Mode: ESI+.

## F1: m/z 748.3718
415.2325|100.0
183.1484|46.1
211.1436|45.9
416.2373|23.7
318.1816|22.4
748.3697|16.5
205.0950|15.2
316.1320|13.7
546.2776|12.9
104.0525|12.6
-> [M+H]+ of C35H53N7O9S; a weak lead is CSCCC(NC(=O)C(NC(=O)C(N)C(C)O)C(C)O)C(=O)N1CCCC1C(=O)NC(CC(C)C)C(=O)NC(Cc1c[nH]c2ccccc12)C(=O)O or something close to it. Likely class: Carboxylic acids and derivatives. (p = 0.56). Observed at 4.4 min.
Chance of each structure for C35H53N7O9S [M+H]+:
- CSCCC(NC(=O)C(NC(=O)C(N)C(C)O)C(C)O)C(=O)N1CCCC1C(=O)NC(CC(C)C)C(=O)NC(Cc1c[nH]c2ccccc12)C(=O)O (0.56)
- CCC(C)C(NC(=O)C1CCCN1C(=O)C(CCSC)NC(=O)C(NC(=O)C(N)C(C)O)C(C)O)C(=O)NC(Cc1c[nH]c2ccccc12)C(=O)O (in silico) (0.05)
- something else (0.39)
Fragment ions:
- 104.0525 C4H10NS+
- 183.1484 C10H19N2O+
- 211.1436 C11H19N2O2+
- 748.3697 precursor

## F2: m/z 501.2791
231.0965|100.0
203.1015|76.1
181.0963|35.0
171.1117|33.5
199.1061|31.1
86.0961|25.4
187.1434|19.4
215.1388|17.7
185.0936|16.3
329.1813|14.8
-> Fragments with one fitting formula: 86.0961 C5H12N+. No formula scored well. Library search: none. Observed at 4.2 min.

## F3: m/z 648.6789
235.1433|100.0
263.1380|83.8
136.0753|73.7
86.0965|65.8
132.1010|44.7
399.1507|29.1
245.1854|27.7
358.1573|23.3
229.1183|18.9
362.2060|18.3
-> Fragments with one fitting formula: 86.0965 C5H12N+. No formula scored well. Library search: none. Observed at 4.5 min.

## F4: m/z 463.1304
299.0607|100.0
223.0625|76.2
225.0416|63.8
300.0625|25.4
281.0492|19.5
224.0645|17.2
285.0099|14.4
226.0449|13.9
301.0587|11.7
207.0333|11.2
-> No formula scored well. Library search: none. Observed at 8.3 min.

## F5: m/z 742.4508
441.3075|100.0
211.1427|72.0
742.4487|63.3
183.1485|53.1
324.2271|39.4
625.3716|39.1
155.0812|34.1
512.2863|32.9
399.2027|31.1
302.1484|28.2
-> [M+H]+ of C38H59N7O8; a weak lead is CCC(C)C(NC(=O)C(NC(=O)C1CCCN1C(=O)C(Cc1ccccc1)NC(=O)C1CCCN1C(=O)CN)C(C)CC)C(=O)NC(C(=O)O)C(C)C or something close to it. Likely class: Polypeptides. (p = 0.52). Observed at 4.7 min.
Chance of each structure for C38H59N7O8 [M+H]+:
- CCC(C)C(NC(=O)C(NC(=O)C1CCCN1C(=O)C(Cc1ccccc1)NC(=O)C1CCCN1C(=O)CN)C(C)CC)C(=O)NC(C(=O)O)C(C)C (0.42)
- CCC(C)C(NC(=O)C1CCCN1C(=O)C(Cc1ccccc1)NC(=O)C1CCCN1C(=O)CN)C(=O)NC(CC(C)C)C(=O)NC(C(=O)O)C(C)C (0.12)
- something else (0.46)
Fragment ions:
- 155.0812 C7H11N2O2+
- 183.1485 C10H19N2O+
- 211.1427 C11H19N2O2+
- 302.1484 C16H20N3O3+
- 324.2271 C17H30N3O3+
- 512.2863 C27H38N5O5+
- 742.4487 precursor

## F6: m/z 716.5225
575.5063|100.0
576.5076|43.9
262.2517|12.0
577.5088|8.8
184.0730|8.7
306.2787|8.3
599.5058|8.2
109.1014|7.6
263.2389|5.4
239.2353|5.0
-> The ion is C39H75NO8P+. Observed at 10.0 min.

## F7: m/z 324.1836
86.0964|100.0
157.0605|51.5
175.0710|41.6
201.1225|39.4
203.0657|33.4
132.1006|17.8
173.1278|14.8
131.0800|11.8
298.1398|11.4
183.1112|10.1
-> Fragments with one fitting formula: 86.0964 C5H12N+. No formula scored well. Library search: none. Observed at 4.2 min.

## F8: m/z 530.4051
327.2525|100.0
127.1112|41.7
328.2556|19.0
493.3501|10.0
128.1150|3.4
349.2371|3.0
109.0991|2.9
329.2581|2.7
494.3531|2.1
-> Ion C29H56NO7+, likely [M+NH4]+ of C29H52O7; structure open. (p = 0.96). Observed at 10.3 min.
Fragment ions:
- 127.1112 C8H15O+
- 327.2525 C19H35O4+

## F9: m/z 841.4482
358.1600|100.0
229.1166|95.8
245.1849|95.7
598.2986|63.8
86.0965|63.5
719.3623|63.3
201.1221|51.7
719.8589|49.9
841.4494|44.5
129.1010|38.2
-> Fragments with one fitting formula: 86.0965 C5H12N+. No formula scored well. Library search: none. Observed at 4.3 min.

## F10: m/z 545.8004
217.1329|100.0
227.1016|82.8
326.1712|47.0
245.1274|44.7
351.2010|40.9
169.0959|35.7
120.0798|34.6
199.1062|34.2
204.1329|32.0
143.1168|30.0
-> Fragments with one fitting formula: 120.0798 C8H10N+. No formula scored well. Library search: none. Observed at 4.2 min.

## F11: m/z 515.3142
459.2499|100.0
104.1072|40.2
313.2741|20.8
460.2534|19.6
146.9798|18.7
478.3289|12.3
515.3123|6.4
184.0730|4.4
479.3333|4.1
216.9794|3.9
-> Mass differences fit C4H8 to 459.2499. Fragments with one fitting formula: 104.1072 C5H14NO+. Ranked ion formulas (unconfirmed): C26H47N2O6S+ (score 0.10, explains 74%). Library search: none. Observed at 7.0 min.

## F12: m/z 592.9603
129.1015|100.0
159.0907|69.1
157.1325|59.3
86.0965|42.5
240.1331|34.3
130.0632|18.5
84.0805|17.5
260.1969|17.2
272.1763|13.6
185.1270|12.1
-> Fragments with one fitting formula: 159.0907 C10H11N2+, 86.0965 C5H12N+, 84.0805 C5H10N+. No formula scored well. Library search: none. Observed at 4.4 min.

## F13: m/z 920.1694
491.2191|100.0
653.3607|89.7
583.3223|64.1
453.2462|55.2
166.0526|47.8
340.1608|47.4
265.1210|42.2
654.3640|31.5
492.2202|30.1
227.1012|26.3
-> No formula scored well. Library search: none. Observed at 5.0 min.

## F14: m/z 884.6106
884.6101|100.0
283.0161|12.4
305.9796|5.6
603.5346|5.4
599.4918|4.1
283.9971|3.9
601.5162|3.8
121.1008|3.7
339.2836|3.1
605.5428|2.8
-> A weak lead: Hex2Cer 34:1;O2, C46H87NO13, [M+Na]+. This ion alone may not settle the call. (p = 0.64). Observed at 10.1 min.
Fragment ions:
- 121.1008 C9H13+
- 339.2836 C19H40NaO3+
- 603.5346 C39H71O4+
- 605.5428 C37H74NaO4+
- 884.6101 precursor

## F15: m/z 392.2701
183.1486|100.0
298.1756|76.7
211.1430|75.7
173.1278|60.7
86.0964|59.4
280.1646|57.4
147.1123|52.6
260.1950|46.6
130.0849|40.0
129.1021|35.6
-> Fragments with one fitting formula: 86.0964 C5H12N+. No formula scored well. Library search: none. Observed at 4.1 min.

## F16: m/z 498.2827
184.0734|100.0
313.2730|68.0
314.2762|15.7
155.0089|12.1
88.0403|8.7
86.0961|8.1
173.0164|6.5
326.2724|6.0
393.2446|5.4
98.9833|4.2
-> A weak lead: LPS 16:0, C22H44NO9P, [M+H]+. (p = 0.69). Observed at 6.9 min.
Fragment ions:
- 86.0961 C5H12N+
- 98.9833 H4O4P+
- 155.0089 C3H8O5P+
- 184.0734 C5H15NO4P+
- 313.2730 C19H37O3+ (C3H8NO6P lost)

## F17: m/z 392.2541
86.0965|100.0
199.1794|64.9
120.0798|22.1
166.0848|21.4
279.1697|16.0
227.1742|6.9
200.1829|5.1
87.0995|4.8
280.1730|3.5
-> [M+H]+ of C21H33N3O4; a weak lead is Leu-Ile-Phe, CCC(C)C(NC(=O)C(N)CC(C)C)C(=O)NC(Cc1ccccc1)C(=O)O or something close to it. Likely class: Polypeptides. (p = 0.52). Observed at 4.3 min.
Chance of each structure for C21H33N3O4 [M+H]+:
- Leu-Leu-Phe, CC(C)CC(N)C(=O)NC(CC(C)C)C(=O)NC(Cc1ccccc1)C(=O)O (0.14)
- Ile-Leu-Phe, CCC(C)C(N)C(=O)NC(CC(C)C)C(=O)NC(Cc1ccccc1)C(=O)O (0.05)
- Ile-Ile-Phe, CCC(C)C(N)C(=O)NC(C(=O)NC(Cc1ccccc1)C(=O)O)C(C)CC (0.04)
- Leu-Ile-Phe, CCC(C)C(NC(=O)C(N)CC(C)C)C(=O)NC(Cc1ccccc1)C(=O)O (0.03)
- something else (0.74)
Fragment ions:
- 86.0965 C5H12N+
- 120.0798 C8H10N+
- 166.0848 C9H12NO2+
- 199.1794 C11H23N2O+ (C10H11NO3 lost)
- 227.1742 C12H23N2O2+ (C9H11NO2 lost)
- 279.1697 C15H23N2O3+ (C6H11NO lost)

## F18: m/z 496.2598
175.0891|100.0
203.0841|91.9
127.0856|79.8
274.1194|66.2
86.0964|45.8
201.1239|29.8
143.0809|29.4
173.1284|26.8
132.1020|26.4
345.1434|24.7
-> Fragments with one fitting formula: 132.1020 C6H14NO2+, 86.0964 C5H12N+. No formula scored well. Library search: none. Observed at 4.4 min.

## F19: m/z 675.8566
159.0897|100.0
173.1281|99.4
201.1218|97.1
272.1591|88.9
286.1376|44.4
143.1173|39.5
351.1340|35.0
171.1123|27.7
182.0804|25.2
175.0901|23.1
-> No formula scored well. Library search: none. Observed at 4.3 min.

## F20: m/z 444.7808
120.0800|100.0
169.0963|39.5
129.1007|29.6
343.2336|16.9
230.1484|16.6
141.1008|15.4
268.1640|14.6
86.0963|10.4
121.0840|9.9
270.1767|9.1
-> Fragments with one fitting formula: 120.0800 C8H10N+, 86.0963 C5H12N+. No formula scored well. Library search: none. Observed at 4.3 min.

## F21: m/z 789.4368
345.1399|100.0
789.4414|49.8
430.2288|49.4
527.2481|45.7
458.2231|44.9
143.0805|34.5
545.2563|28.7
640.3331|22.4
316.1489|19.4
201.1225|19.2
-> Fragments with one fitting formula: 143.0805 C6H11N2O2+. No formula scored well. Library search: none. Observed at 4.2 min.

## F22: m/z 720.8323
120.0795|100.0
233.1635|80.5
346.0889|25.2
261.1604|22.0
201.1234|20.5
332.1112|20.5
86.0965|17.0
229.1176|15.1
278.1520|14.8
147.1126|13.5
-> Fragments with one fitting formula: 86.0965 C5H12N+. No formula scored well. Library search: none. Observed at 4.3 min.

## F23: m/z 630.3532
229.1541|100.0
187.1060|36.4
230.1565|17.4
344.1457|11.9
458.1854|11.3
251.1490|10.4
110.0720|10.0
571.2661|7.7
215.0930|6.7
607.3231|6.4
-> No formula scored well. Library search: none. Observed at 4.8 min.

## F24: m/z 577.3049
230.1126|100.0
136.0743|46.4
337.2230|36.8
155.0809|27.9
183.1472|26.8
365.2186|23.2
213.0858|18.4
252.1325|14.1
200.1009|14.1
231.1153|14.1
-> No formula scored well. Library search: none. Observed at 4.5 min.

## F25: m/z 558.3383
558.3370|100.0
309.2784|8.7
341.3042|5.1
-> Ion formula probably C32H48NO7+. This ion alone may not settle the call. (p = 0.53). Observed at 8.7 min.
Fragment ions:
- 309.2784 C20H37O2+
- 341.3042 C21H41O3+
- 558.3370 precursor

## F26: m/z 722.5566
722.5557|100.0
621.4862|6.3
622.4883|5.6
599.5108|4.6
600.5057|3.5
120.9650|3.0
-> Ion formula probably C42H76NO8+. This scan alone may not settle the call. (p = 0.70). Observed at 10.5 min.
Fragment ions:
- 600.5057 C39H68O4+•
- 621.4862 C41H65O4+ (CH11NO4 lost)
- 722.5557 precursor

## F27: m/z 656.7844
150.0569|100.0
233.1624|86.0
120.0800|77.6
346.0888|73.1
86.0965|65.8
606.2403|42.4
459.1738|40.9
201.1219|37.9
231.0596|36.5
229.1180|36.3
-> Fragments with one fitting formula: 120.0800 C8H10N+, 86.0965 C5H12N+. No formula scored well. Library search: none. Observed at 4.5 min.

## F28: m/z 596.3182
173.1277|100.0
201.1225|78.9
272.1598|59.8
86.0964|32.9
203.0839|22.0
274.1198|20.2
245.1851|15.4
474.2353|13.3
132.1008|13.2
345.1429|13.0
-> Fragments with one fitting formula: 86.0964 C5H12N+. No formula scored well. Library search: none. Observed at 4.7 min.

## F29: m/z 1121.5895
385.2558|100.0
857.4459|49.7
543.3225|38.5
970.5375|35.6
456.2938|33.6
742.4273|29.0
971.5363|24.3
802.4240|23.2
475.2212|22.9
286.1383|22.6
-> No formula scored well. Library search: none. Observed at 5.4 min.

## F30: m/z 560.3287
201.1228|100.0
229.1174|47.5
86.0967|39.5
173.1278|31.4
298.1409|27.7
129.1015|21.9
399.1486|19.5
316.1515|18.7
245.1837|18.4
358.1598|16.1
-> Ion C25H46N5O9+, likely [M+H]+ of C25H45N5O9; structure open. (p = 0.87). Observed at 4.3 min.
Fragment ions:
- 86.0967 C5H12N+
- 129.1015 C6H13N2O+
- 173.1278 C8H17N2O2+
- 201.1228 C9H17N2O3+
- 229.1174 C10H17N2O4+
- 316.1515 C15H24O7+•
- 358.1598 C15H24N3O7+
- 399.1486 C18H25NO9+•

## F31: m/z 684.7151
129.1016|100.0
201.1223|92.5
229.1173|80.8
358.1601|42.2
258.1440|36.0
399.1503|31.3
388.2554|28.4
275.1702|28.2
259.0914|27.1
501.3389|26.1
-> No formula scored well. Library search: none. Observed at 4.3 min.

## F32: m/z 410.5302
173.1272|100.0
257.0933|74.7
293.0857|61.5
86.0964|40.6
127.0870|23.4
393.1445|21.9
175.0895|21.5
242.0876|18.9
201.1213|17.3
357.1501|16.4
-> Fragments with one fitting formula: 127.0870 C6H11N2O+, 86.0964 C5H12N+. No formula scored well. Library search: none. Observed at 4.7 min.

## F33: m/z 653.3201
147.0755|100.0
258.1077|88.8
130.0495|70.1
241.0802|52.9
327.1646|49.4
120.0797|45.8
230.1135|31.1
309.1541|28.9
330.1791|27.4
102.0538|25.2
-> Fragments with one fitting formula: 147.0755 C5H11N2O3+, 130.0495 C5H8NO3+, 120.0797 C8H10N+, 102.0538 C4H8NO2+. No formula scored well. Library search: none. Observed at 4.1 min.

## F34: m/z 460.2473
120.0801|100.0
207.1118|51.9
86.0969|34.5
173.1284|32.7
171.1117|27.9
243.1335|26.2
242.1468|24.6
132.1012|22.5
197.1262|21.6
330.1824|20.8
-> Fragments with one fitting formula: 120.0801 C8H10N+, 86.0969 C5H12N+. No formula scored well. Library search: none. Observed at 4.3 min.

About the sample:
Source given for the study: food metagenome
MS platform: maXis
Setting: liquid
Method: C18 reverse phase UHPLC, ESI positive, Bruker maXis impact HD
Food category: food_source_complex
Material: Infant_formula_NFS
Extract: ethanol-water (9:1)
Dataset: GFOP - Food - Beverage - Data set 1
Accession: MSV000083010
